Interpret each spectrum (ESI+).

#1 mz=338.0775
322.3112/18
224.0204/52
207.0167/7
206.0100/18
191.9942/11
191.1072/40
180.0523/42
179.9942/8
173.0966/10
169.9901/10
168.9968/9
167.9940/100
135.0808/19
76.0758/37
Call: Low-mass fragments fit 76.0758 C3H10NO+. It comes off at 29.2 min.

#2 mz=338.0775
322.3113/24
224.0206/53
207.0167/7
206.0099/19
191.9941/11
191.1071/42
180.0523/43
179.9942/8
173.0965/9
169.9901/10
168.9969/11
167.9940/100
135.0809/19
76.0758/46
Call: Low-mass fragments fit 76.0758 C3H10NO+. It comes off at 29.2 min.

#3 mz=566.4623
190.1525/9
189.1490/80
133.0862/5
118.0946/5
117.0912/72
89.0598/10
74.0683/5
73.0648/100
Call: Best ion formula, uncertain: C30H64NO8+. This spectrum alone may not be enough to confirm it. It comes off at 29.3 min.
Peak assignments: m/z 189.1490 C10H21O3+; m/z 117.0912 C6H13O2+; m/z 73.0648 C4H9O+

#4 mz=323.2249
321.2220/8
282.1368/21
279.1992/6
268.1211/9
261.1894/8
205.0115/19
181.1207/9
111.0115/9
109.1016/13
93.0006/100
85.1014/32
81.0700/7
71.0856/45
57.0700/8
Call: Likely formula C16H34O4S ([M+H]+, ion C16H35O4S+). It comes off at 29.4 min.
Chance of each structure for C16H34O4S [M+H]+: 2-(2-dodecylsulfonylethoxy)ethanol, CCCCCCCCCCCCS(=O)(=O)CCOCCO, p=39%; something else, p=61%
Peak assignments: m/z 279.1992 C14H31O3S+; m/z 261.1894 C14H29O2S+; m/z 111.0115 C2H7O3S+; m/z 109.1016 C8H13+; m/z 93.0006 C2H5O2S+; m/z 85.1014 C6H13+; m/z 81.0700 C6H9+; m/z 71.0856 C5H11+; m/z 57.0700 C4H9+

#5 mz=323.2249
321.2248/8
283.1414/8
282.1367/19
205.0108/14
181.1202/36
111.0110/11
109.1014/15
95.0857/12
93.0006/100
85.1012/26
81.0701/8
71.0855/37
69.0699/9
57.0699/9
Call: Likely formula C16H34O4S ([M+H]+, ion C16H35O4S+). It comes off at 29.4 min.
Chance of each structure for C16H34O4S [M+H]+: 2-(2-dodecylsulfonylethoxy)ethanol, CCCCCCCCCCCCS(=O)(=O)CCOCCO, p=39%; something else, p=61%
Peak assignments: m/z 111.0110 C2H7O3S+; m/z 109.1014 C8H13+; m/z 95.0857 C7H11+; m/z 93.0006 C2H5O2S+; m/z 85.1012 C6H13+; m/z 81.0701 C6H9+; m/z 71.0855 C5H11+; m/z 69.0699 C5H9+; m/z 57.0699 C4H9+

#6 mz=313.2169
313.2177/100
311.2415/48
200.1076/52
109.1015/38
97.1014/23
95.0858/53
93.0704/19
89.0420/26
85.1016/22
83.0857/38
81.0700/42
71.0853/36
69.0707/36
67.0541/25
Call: Low-mass fragments fit 109.1015 C8H13+, 97.1014 C7H13+, 95.0858 C7H11+, 93.0704 C7H9+, 85.1016 C6H13+, 83.0857 C6H11+, 81.0700 C6H9+, 71.0853 C5H11+, 69.0707 C5H9+, 67.0541 C5H7+. It comes off at 29.5 min.

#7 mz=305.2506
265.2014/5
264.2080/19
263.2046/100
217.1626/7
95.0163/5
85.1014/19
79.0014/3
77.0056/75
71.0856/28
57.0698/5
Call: Likely formula C17H36O2S ([M+H]+, ion C17H37O2S+). It comes off at 29.6 min.
Chance of each structure for C17H36O2S [M+H]+: CCCCCCCCCCCCS(=O)CCOC(C)C (in silico), p=16%; something else, p=84%
Peak assignments: m/z 263.2046 C14H31O2S+; m/z 217.1626 C12H25OS+; m/z 95.0163 C2H7O2S+; m/z 85.1014 C6H13+; m/z 77.0056 C2H5OS+; m/z 71.0856 C5H11+; m/z 57.0698 C4H9+

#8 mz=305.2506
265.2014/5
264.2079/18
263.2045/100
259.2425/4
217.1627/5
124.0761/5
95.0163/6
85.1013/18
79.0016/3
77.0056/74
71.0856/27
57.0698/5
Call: Likely formula C17H36O2S ([M+H]+, ion C17H37O2S+). It comes off at 29.6 min.
Chance of each structure for C17H36O2S [M+H]+: CCCCCCCCCCCCS(=O)CCOC(C)C (in silico), p=16%; something else, p=84%
Peak assignments: m/z 263.2045 C14H31O2S+; m/z 217.1627 C12H25OS+; m/z 95.0163 C2H7O2S+; m/z 85.1013 C6H13+; m/z 77.0056 C2H5OS+; m/z 71.0856 C5H11+; m/z 57.0698 C4H9+

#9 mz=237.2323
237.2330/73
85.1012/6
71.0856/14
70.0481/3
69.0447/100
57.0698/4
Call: Likely formula C15H28N2 ([M+H]+, ion C15H29N2+). Likely class: Azoles. It comes off at 29.7 min.
Chance of each structure for C15H28N2 [M+H]+: 1-dodecylimidazole, CCCCCCCCCCCCn1ccnc1, p=48%; something else, p=52%
Peak assignments: m/z 237.2330 precursor; m/z 85.1012 C6H13+; m/z 71.0856 C5H11+; m/z 69.0447 C3H5N2+; m/z 57.0698 C4H9+

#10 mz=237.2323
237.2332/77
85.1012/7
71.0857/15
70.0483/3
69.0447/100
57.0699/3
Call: Likely formula C15H28N2 ([M+H]+, ion C15H29N2+). Likely class: Azoles. It comes off at 29.7 min.
Chance of each structure for C15H28N2 [M+H]+: 1-dodecylimidazole, CCCCCCCCCCCCn1ccnc1, p=48%; something else, p=52%
Peak assignments: m/z 237.2332 precursor; m/z 85.1012 C6H13+; m/z 71.0857 C5H11+; m/z 69.0447 C3H5N2+

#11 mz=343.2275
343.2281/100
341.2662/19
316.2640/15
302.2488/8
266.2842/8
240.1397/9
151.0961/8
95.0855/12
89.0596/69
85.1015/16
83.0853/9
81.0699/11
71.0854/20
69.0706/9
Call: Candidate ion formulas, none certain: C22H31O3+ (52% of fragment height). If C22H31O3+: main product ions: 95.0855 C7H11+, 85.1015 C6H13+, 83.0853 C6H11+, 81.0699 C6H9+, 71.0854 C5H11+, 69.0706 C5H9+. It comes off at 29.8 min.

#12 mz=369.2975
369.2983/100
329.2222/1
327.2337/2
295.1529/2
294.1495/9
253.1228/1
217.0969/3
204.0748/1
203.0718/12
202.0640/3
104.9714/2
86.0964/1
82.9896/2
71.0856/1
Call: Low-mass fragments fit 86.0964 C5H12N+, 71.0856 C5H11+. It comes off at 29.8 min.

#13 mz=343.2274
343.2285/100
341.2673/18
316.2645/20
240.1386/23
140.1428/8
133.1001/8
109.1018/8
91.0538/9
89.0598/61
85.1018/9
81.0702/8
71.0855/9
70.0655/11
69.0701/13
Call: Low-mass fragments fit 140.1428 C9H18N+, 109.1018 C8H13+, 91.0538 C7H7+, 89.0598 C4H9O2+, 85.1018 C6H13+, 81.0702 C6H9+, 71.0855 C5H11+, 70.0655 C4H8N+, 69.0701 C5H9+. Possible markers: 89.0598 (polyethylene glycol unit), 70.0655 (proline immonium). It comes off at 29.8 min.

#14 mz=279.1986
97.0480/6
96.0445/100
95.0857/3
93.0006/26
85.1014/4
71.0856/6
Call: Best ion formula, uncertain: C14H31O3S+. Much of the strong signal is not assigned to this ion. It comes off at 29.8 min.

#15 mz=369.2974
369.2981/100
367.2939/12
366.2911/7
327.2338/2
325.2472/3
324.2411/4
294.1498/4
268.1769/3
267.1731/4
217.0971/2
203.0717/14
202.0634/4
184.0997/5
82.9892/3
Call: Losses from the precursor: C2H7N to 324.2411. It comes off at 29.9 min.

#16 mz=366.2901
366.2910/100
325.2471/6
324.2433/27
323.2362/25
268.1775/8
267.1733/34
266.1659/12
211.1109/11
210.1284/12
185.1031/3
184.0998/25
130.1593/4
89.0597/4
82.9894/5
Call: Losses from the precursor: C3H6 to 324.2433. Low-mass fragments fit 130.1593 C8H20N+, 89.0597 C4H9O2+. Candidate ion formulas, none certain: C24H36N3+ (74% of fragment height). It comes off at 29.9 min.

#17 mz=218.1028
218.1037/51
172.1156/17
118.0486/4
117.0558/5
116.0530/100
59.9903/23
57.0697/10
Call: Likely formula C10H19NS2 ([M+H]+, ion C10H20NS2+). It comes off at 30.3 min.
Peak assignments: m/z 218.1037 precursor; m/z 172.1156 C9H18NS+; m/z 116.0530 C5H10NS+; m/z 59.9903 CH2NS+; m/z 57.0697 C4H9+

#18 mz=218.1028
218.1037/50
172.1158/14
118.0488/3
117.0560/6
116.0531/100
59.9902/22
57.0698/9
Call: Likely formula C10H19NS2 ([M+H]+, ion C10H20NS2+). It comes off at 30.3 min.
Peak assignments: m/z 218.1037 precursor; m/z 172.1158 C9H18NS+; m/z 116.0531 C5H10NS+; m/z 59.9902 CH2NS+; m/z 57.0698 C4H9+

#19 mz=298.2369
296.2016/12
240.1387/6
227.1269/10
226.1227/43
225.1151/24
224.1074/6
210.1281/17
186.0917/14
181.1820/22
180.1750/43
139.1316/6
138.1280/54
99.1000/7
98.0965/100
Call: Likely formula C17H31NO3 ([M+H]+, ion C17H32NO3+). It comes off at 30.4 min.
Peak assignments: m/z 180.1750 C12H22N+; m/z 138.1280 C9H16N+; m/z 98.0965 C6H12N+

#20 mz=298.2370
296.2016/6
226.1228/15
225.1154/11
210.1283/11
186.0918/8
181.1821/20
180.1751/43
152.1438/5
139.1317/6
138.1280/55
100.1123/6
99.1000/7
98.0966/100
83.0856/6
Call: Likely formula C17H31NO3 ([M+H]+, ion C17H32NO3+). It comes off at 30.4 min.
Peak assignments: m/z 180.1751 C12H22N+; m/z 152.1438 C10H18N+; m/z 138.1280 C9H16N+; m/z 100.1123 C6H14N+; m/z 98.0966 C6H12N+; m/z 83.0856 C6H11+

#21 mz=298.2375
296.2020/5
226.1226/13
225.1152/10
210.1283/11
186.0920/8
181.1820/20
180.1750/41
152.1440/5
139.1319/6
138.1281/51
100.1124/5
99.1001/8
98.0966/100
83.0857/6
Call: Likely formula C17H31NO3 ([M+H]+, ion C17H32NO3+). It comes off at 30.5 min.
Peak assignments: m/z 180.1750 C12H22N+; m/z 152.1440 C10H18N+; m/z 138.1281 C9H16N+; m/z 100.1124 C6H14N+; m/z 98.0966 C6H12N+; m/z 83.0857 C6H11+

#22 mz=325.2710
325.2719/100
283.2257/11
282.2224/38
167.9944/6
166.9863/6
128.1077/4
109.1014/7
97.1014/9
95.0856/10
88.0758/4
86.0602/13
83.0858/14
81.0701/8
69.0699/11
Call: Best ion formula, uncertain: C18H38NaO3+. It comes off at 30.6 min.

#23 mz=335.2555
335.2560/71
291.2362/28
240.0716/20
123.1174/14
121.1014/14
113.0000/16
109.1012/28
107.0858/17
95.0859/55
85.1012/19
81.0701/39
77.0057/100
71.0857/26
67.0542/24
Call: Low-mass fragments fit 123.1174 C9H15+, 121.1014 C9H13+, 109.1012 C8H13+, 107.0858 C8H11+, 95.0859 C7H11+, 85.1012 C6H13+, 81.0701 C6H9+, 71.0857 C5H11+, 67.0542 C5H7+. It comes off at 30.7 min.

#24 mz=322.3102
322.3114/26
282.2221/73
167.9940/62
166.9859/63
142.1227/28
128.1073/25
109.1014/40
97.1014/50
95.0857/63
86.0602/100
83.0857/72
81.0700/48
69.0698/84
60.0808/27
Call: Tentatively N-propan-2-yloctadeca-9,12-dienamide, CCCCCC=CCC=CCCCCCCCC(=O)NC(C)C or a related isomer (C21H39NO, [M+H]+). Likely class: Fatty Acyls. It comes off at 30.7 min.
Chance of each structure for C21H39NO [M+H]+: N-propan-2-yloctadeca-9,12-dienamide, CCCCCC=CCC=CCCCCCCCC(=O)NC(C)C, p=29%; N-propyloctadeca-9,12-dienamide, CCCCCC=CCC=CCCCCCCCC(=O)NCCC, p=4%; something else, p=67%
Peak assignments: m/z 322.3114 precursor; m/z 142.1227 C8H16NO+; m/z 128.1073 C7H14NO+; m/z 109.1014 C8H13+; m/z 97.1014 C7H13+; m/z 95.0857 C7H11+; m/z 86.0602 C4H8NO+; m/z 83.0857 C6H11+; m/z 81.0700 C6H9+; m/z 69.0698 C5H9+; m/z 60.0808 C3H10N+

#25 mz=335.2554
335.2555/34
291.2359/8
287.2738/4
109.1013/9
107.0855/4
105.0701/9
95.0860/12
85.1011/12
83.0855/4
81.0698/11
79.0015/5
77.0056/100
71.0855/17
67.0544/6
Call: Low-mass fragments fit 109.1013 C8H13+, 105.0701 C8H9+, 95.0860 C7H11+, 85.1011 C6H13+, 81.0698 C6H9+, 71.0855 C5H11+, 67.0544 C5H7+. It comes off at 30.7 min.

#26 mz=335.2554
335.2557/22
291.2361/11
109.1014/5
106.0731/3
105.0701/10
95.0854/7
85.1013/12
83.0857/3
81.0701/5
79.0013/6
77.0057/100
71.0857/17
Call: Low-mass fragments fit 109.1014 C8H13+, 105.0701 C8H9+, 95.0854 C7H11+, 85.1013 C6H13+, 71.0857 C5H11+. It comes off at 30.7 min.

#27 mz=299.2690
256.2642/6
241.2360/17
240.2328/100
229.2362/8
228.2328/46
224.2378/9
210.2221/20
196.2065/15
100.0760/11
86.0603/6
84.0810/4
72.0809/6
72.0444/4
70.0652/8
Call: Likely formula C17H34N2O2 ([M+H]+, ion C17H35N2O2+). Likely class: Carboxylic acids and derivatives. It comes off at 30.8 min.
Peak assignments: m/z 256.2642 C16H34NO+; m/z 240.2328 C15H30NO+; m/z 228.2328 C14H30NO+; m/z 224.2378 C15H30N+; m/z 210.2221 C14H28N+; m/z 196.2065 C13H26N+; m/z 100.0760 C5H10NO+; m/z 86.0603 C4H8NO+; m/z 84.0810 C5H10N+; m/z 72.0809 C4H10N+; m/z 72.0444 C3H6NO+; m/z 70.0652 C4H8N+

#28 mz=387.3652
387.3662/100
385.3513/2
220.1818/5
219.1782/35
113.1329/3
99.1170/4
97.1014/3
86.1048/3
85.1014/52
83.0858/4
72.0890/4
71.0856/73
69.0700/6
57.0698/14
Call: Likely formula C24H50OS ([M+H]+, ion C24H51OS+). It comes off at 30.8 min.
Chance of each structure for C24H50OS [M+H]+: 1-dodecylsulfinyldodecane, CCCCCCCCCCCCS(=O)CCCCCCCCCCCC, p=30%; 5-dodecan-5-ylsulfinyldodecane, CCCCCCCC(CCCC)S(=O)C(CCCC)CCCCCCC, p=6%; something else, p=64%
Peak assignments: m/z 387.3662 precursor; m/z 219.1782 C12H27OS+; m/z 99.1170 C7H15+; m/z 97.1014 C7H13+; m/z 85.1014 C6H13+; m/z 83.0858 C6H11+; m/z 71.0856 C5H11+; m/z 69.0700 C5H9+; m/z 57.0698 C4H9+

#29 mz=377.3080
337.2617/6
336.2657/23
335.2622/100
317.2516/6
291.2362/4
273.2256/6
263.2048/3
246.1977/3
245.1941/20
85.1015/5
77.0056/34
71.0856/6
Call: Losses from the precursor: C3H6 to 335.2622. Candidate ion formulas, none certain: C21H45O3S+ (76% of fragment height). Top candidate: [M+H]+ of C21H44O3S. If C21H45O3S+: peaks explained: 335.2622 C18H39O3S+, 317.2516 C18H37O2S+, 273.2256 C16H33OS+, 245.1941 C14H29OS+, 85.1015 C6H13+, 77.0056 C2H5OS+, 71.0856 C5H11+. It comes off at 30.8 min.

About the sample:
Mass spectrometer: maXis
Preparation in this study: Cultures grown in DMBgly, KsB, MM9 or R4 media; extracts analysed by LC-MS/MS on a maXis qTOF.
Run type: medium control
Medium: R4
Dataset: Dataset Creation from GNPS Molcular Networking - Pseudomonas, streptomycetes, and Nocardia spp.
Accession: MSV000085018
